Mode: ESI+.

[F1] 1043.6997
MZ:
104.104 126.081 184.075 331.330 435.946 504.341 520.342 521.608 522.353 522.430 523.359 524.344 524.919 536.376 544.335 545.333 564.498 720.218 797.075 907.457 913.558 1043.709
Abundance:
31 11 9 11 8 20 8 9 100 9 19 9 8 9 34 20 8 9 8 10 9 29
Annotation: Composition C52H105N2O14P2+; not identified further. This ion alone may not settle the call. Much of the strong signal is not assigned to this ion. It comes off at 6.9 min.

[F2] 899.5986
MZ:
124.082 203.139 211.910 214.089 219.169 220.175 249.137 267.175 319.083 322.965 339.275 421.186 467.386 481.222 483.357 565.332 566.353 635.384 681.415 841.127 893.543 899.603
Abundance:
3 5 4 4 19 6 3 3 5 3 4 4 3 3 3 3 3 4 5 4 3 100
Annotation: Tentative composition C56H83O9+. This ion alone may not settle the call. It comes off at 10.1 min.

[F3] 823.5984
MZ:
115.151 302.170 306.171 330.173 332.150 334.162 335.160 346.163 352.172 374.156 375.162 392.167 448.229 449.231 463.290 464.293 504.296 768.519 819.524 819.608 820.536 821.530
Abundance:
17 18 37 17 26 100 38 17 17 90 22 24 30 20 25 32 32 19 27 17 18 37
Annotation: Tentative composition C46H84N2O8P+. This ion alone may not settle the call. Estimated probability 0.59. It comes off at 11.1 min.
Peak assignments: m/z 464.293 C26H43NO4P+ | m/z 463.290 C22H44N2O6P+ | m/z 332.150 C18H22NO5+ | m/z 306.171 C17H24NO4+ | m/z 302.170 C11H29NO6P+

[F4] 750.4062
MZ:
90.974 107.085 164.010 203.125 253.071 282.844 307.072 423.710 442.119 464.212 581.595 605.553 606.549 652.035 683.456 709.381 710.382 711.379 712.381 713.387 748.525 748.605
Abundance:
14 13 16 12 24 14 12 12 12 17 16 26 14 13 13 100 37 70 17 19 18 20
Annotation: Candidate ion formulas, none certain: C39H60NO13+ (score 0.18, explains 52%). It comes off at 12.0 min.

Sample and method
Species named by the depositors: Homo sapiens
Acquired on: maXis
Preparation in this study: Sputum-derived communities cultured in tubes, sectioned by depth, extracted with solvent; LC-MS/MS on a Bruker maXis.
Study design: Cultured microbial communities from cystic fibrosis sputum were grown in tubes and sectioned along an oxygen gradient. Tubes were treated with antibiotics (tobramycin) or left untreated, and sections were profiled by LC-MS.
Material: sputum culture section
Data set: 3D WinCF Tubes
Keywords: cystic fibrosis
